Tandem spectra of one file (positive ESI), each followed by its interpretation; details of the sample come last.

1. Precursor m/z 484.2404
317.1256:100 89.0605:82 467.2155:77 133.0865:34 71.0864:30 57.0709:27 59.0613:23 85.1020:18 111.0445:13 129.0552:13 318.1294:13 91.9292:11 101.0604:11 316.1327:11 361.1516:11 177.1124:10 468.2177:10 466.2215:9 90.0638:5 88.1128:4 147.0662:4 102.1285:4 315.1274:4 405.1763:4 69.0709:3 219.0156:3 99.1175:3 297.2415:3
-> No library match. Ranked ion formulas (unconfirmed): C21H34N5O8+ 0.26. Mass differences fit NH3 to 467.2155. Fragments with one fitting formula: 89.0605 C4H9O2+, 85.1020 C6H13+, 71.0864 C5H11+, 59.0613 C2H7N2+, 57.0709 C4H9+. Possible markers: 89.0605 (polyethylene glycol unit). Eluted at 254 s.

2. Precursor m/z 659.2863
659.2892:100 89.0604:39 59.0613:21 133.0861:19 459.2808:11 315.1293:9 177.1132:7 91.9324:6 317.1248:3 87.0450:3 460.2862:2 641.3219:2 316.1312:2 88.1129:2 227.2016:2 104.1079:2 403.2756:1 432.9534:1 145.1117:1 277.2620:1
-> [M+Na]+ of C33H50O8P2; best candidate, uncertain: CC(C)(C)c1ccc(OP2(=O)OCC3(CO2)COP(=O)(Oc2ccc(C(C)(C)C)cc2C(C)(C)C)OC3)c(C(C)(C)C)c1. This ion alone may not settle the call. (p = 0.58). Eluted at 246 s.
Annotated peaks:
  87.0450 = C4H7O2+
  227.2016 = C14H27O2+
  659.2892 = precursor

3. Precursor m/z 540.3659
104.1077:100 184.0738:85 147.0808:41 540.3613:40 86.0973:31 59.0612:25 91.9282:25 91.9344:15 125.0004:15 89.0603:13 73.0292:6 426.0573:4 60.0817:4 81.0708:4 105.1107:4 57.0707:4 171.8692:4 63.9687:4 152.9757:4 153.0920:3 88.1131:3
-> Tentatively the lipid LPC 18:0;O (C26H54NO8P, [M+H]+). (p = 0.77). Eluted at 250 s.
Annotated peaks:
  60.0817 = C3H10N+
  73.0292 = C3H5O2+
  81.0708 = C6H9+
  86.0973 = C5H12N+
  89.0603 = C4H9O2+
  104.1077 = C5H14NO+
  125.0004 = C2H6O4P+
  147.0808 = C10H11O+
  184.0738 = C5H15NO4P+

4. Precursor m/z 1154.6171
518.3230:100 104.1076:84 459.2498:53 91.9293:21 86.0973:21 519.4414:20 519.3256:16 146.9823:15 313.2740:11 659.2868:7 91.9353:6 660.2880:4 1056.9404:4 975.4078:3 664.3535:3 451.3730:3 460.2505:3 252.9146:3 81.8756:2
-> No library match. No formula scored well. Fragments with one fitting formula: 104.1076 C5H14NO+, 86.0973 C5H12N+. Possible markers: 104.1076 (choline), 86.0973 (leucine or isoleucine immonium). Eluted at 251 s.

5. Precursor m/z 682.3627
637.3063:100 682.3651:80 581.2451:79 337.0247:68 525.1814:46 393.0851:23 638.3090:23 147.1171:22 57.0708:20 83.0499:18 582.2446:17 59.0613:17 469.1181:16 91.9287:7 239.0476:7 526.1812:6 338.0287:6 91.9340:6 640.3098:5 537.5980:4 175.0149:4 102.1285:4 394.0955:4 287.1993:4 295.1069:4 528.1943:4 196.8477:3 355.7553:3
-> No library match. No formula scored well. Mass differences fit C2H7N to 637.3063. Fragments with one fitting formula: 59.0613 C2H7N2+, 57.0708 C4H9+. Eluted at 247 s.

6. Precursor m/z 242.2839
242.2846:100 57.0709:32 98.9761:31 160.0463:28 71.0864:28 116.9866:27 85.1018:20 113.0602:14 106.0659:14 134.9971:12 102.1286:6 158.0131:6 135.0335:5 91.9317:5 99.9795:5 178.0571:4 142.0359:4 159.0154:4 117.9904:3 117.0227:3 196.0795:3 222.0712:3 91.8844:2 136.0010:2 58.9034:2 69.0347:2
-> Ion formula C16H36N+; adduct and structure open. Eluted at 256 s.

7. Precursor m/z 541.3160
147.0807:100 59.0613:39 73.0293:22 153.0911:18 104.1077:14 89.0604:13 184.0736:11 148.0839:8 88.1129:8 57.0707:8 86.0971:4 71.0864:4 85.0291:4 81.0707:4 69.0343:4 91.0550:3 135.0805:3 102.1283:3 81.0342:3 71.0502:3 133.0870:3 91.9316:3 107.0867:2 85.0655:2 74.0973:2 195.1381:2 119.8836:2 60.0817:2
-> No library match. No formula scored well. Fragments with one fitting formula: 104.1077 C5H14NO+, 89.0604 C4H9O2+, 88.1129 C5H14N+, 73.0293 C3H5O2+, 59.0613 C2H7N2+, 57.0707 C4H9+. Eluted at 255 s.

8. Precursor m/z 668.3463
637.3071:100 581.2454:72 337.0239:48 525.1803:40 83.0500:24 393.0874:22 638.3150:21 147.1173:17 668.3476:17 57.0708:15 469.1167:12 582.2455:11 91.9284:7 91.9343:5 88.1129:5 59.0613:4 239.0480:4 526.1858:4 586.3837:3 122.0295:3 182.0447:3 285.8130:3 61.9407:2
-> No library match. Ranked ion formulas (unconfirmed): C37H50NO10+ 0.09. Mass differences fit CH5N to 637.3071. Fragments with one fitting formula: 57.0708 C4H9+. Eluted at 248 s.

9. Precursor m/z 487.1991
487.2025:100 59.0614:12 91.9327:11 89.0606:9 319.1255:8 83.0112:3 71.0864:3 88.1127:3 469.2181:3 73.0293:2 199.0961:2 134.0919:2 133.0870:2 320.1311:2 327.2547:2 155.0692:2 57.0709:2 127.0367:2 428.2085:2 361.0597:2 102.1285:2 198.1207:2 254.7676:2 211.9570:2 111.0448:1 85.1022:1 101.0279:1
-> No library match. No formula scored well. Fragments with one fitting formula: 102.1285 C6H16N+, 89.0606 C4H9O2+, 88.1127 C5H14N+, 85.1022 C6H13+, 73.0293 C3H5O2+, 71.0864 C5H11+, 59.0614 C2H7N2+, 57.0709 C4H9+. Possible markers: 89.0606 (polyethylene glycol unit). Eluted at 254 s.

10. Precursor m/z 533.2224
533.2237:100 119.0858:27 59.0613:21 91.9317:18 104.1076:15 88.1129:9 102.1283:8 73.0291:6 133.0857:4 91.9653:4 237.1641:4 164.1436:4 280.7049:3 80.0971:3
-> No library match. No formula scored well. Fragments with one fitting formula: 104.1076 C5H14NO+, 102.1283 C6H16N+, 88.1129 C5H14N+, 73.0291 C3H5O2+, 59.0613 C2H7N2+. Possible markers: 104.1076 (choline). Eluted at 252 s.

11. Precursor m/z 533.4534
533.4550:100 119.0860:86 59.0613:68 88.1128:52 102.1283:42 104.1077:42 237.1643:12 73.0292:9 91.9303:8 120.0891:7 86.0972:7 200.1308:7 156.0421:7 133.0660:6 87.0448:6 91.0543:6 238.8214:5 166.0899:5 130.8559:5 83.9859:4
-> Ion formula C32H62NaO4+; adduct and structure open. This ion alone may not settle the call. Eluted at 245 s.

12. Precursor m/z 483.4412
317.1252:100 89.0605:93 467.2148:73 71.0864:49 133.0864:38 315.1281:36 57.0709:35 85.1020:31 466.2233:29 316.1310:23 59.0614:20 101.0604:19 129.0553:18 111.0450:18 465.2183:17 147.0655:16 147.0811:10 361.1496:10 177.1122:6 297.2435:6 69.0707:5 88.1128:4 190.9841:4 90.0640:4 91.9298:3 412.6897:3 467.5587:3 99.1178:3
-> Best ion formula, uncertain: C30H59O4+. Class: Fatty Acyls. (p = 0.57). Eluted at 253 s.
Annotated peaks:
  57.0709 = C4H9+
  69.0707 = C5H9+
  71.0864 = C5H11+
  85.1020 = C6H13+
  101.0604 = C5H9O2+
  111.0450 = C6H7O2+
  129.0553 = C6H9O3+
  147.0655 = C6H11O4+
  147.0811 = C10H11O+
  297.2435 = C18H33O3+
Structure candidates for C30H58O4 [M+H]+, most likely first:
  5% didodecyl hexanedioate, CCCCCCCCCCCCOC(=O)CCCCC(=O)OCCCCCCCCCCCC
  5% bis(10-methylundecyl) hexanedioate, CC(C)CCCCCCCCCOC(=O)CCCCC(=O)OCCCCCCCCCC(C)C
  90% not listed

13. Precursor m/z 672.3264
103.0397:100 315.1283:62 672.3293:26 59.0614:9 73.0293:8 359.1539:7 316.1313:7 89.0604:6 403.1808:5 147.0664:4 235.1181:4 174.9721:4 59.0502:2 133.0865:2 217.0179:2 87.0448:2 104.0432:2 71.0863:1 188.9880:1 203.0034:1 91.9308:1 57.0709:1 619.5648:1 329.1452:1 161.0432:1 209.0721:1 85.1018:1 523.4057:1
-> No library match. No formula scored well. Fragments with one fitting formula: 103.0397 C4H7O3+, 89.0604 C4H9O2+, 73.0293 C3H5O2+, 59.0614 C2H7N2+. Eluted at 253 s.

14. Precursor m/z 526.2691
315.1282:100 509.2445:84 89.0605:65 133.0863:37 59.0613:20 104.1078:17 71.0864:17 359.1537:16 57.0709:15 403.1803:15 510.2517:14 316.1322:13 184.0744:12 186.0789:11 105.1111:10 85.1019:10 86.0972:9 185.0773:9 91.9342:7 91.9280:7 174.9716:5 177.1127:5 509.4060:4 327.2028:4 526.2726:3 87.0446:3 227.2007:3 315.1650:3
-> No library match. No formula scored well. Mass differences fit NH3 to 509.2445. Fragments with one fitting formula: 104.1078 C5H14NO+, 89.0605 C4H9O2+, 86.0972 C5H12N+, 85.1019 C6H13+, 71.0864 C5H11+, 59.0613 C2H7N2+, 57.0709 C4H9+. Possible markers: 104.1078 (choline), 89.0605 (polyethylene glycol unit). Eluted at 247 s.

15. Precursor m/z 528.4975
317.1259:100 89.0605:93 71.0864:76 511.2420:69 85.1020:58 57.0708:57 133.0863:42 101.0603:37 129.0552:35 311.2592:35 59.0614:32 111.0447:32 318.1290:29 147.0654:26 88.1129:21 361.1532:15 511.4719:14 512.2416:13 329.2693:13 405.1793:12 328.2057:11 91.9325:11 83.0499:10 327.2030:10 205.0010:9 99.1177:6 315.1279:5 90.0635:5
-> Best ion formula, uncertain: C32H66NO4+. Class: Fatty Acyls. (p = 0.76). Eluted at 254 s.
Annotated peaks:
  57.0708 = C4H9+
  71.0864 = C5H11+
  83.0499 = C5H7O+
  85.1020 = C6H13+
  99.1177 = C7H15+
  101.0603 = C5H9O2+
  111.0447 = C6H7O2+
  129.0552 = C6H9O3+
  147.0654 = C6H11O4+
  329.2693 = C19H37O4+
  511.4719 = C32H63O4+ loss of NH3

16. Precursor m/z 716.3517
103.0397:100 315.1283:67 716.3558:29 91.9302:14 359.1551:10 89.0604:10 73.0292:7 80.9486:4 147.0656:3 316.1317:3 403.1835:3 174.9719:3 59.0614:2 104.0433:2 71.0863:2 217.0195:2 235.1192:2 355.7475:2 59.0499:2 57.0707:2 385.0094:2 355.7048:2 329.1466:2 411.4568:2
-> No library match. Ranked ion formulas (unconfirmed): C34H54NO15+ 0.17. Fragments with one fitting formula: 103.0397 C4H7O3+, 89.0604 C4H9O2+, 73.0292 C3H5O2+. Eluted at 249 s.

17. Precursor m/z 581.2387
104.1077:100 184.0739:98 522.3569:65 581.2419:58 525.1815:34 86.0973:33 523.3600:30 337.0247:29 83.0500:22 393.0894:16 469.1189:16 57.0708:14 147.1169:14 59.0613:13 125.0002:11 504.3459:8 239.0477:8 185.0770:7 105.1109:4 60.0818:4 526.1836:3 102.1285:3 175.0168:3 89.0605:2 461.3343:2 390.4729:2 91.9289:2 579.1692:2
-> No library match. No formula scored well. Mass differences fit C4H8 to 525.1815. Fragments with one fitting formula: 104.1077 C5H14NO+, 86.0973 C5H12N+, 59.0613 C2H7N2+, 57.0708 C4H9+. Possible markers: 104.1077 (choline). Eluted at 248 s.

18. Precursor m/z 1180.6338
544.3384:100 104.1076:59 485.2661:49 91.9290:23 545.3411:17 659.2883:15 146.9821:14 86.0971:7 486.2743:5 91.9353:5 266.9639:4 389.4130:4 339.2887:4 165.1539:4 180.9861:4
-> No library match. No formula scored well. Fragments with one fitting formula: 104.1076 C5H14NO+, 86.0971 C5H12N+. Possible markers: 104.1076 (choline). Eluted at 251 s.

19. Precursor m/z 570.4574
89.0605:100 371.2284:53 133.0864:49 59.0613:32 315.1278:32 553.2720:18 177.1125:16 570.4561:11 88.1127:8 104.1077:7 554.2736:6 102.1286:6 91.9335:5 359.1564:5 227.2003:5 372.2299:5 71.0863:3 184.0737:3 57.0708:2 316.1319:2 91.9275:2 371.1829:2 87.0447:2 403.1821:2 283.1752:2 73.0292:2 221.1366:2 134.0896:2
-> Best ion formula, uncertain: C29H64NO9+. (p = 0.61). Eluted at 255 s.
Annotated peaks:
  89.0605 = C4H9O2+
  133.0864 = C6H13O3+
  177.1125 = C8H17O4+
  227.2003 = C14H27O2+
  371.2284 = C16H35O9+
  570.4561 = precursor
Structure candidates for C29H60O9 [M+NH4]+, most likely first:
  16% CCCCCCCCCCCC(C)OCCOCCOCCOCCOCCOCCOCCOCCO
  16% CCCCCCCCCCCCCOCCOCCOCCOCCOCCOCCOCCOCCO
  68% not listed

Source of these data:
Sample origin: Homo sapiens
MS platform: Q-Exactive
Preparation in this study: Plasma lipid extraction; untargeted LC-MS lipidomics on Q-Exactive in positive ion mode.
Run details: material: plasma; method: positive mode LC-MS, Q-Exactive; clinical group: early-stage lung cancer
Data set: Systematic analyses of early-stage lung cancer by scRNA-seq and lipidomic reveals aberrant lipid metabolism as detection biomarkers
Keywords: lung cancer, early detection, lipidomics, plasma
